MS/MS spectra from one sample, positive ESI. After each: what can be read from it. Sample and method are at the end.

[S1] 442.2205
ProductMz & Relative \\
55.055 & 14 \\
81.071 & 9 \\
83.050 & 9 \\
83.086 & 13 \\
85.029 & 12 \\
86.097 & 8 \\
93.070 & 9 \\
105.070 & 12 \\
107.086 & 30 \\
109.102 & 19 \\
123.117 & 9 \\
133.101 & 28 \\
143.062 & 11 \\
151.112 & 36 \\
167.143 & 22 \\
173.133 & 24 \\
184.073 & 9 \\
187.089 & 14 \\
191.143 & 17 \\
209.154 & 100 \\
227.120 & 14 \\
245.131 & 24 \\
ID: Fragments with one fitting formula: 173.133 C13H17+, 167.143 C11H19O+, 151.112 C10H15O+, 133.101 C10H13+, 123.117 C9H15+, 109.102 C8H13+, 107.086 C8H11+, 105.070 C8H9+, 93.070 C7H9+, 86.097 C5H12N+, 85.029 C4H5O2+, 83.086 C6H11+, 83.050 C5H7O+, 81.071 C6H9+. Ranked ion formulas (unconfirmed): C18H37NO9P+ 0.17. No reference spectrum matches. Energy setting: 27.5.

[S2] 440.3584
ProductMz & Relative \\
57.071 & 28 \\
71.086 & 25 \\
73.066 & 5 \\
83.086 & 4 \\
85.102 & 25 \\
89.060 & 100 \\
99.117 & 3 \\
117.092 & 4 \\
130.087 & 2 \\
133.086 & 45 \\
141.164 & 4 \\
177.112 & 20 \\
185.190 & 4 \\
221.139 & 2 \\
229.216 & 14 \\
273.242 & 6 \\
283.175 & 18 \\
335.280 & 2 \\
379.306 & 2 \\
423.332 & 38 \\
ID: Tentatively CCCCCCCCCCOCCOCCOCCOCCOCCOCCO or a related isomer (C22H46O7, [M+NH4]+). Likely class: Organooxygen compounds. Energy setting: 27.5.
Peak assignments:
  423.332 C22H47O7+
  283.175 C12H27O7+
  229.216 C14H29O2+
  185.190 C12H25O+
  177.112 C8H17O4+
  133.086 C6H13O3+
  89.060 C4H9O2+
  85.102 C6H13+
  73.066 C4H9O+
  71.086 C5H11+
  57.071 C4H9+
Structure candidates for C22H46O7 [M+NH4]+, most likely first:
  CCCCCCCCCCOCCOCCOCCOCCOCCOCCO (64%)
  CC(C)CCCCCCCOCCOCCOCCOCCOCCOCCO (6%)
  none of these (30%)

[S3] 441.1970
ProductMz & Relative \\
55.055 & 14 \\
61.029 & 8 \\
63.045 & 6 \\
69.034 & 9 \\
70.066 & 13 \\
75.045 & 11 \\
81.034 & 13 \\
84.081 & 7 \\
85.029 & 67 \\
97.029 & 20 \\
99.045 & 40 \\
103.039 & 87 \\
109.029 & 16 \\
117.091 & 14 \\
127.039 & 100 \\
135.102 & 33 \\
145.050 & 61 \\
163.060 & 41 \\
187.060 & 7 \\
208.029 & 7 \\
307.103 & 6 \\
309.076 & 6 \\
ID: Precursor loses C12H20O10 to 117.091. Fragments with one fitting formula: 145.050 C6H9O4+, 135.102 C6H15O3+, 127.039 C6H7O3+, 117.091 C6H13O2+, 109.029 C6H5O2+, 103.039 C4H7O3+, 99.045 C5H7O2+, 97.029 C5H5O2+, 85.029 C4H5O2+, 84.081 C5H10N+, 75.045 C3H7O2+. No formula scored well. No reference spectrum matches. Energy setting: 27.5.

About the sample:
Organism listed for the study: Begonia cucullata
Instrument: Q Exactive
Dataset: Reference metabolome of Begonia cucullata, several tissues, redundant spectra removed
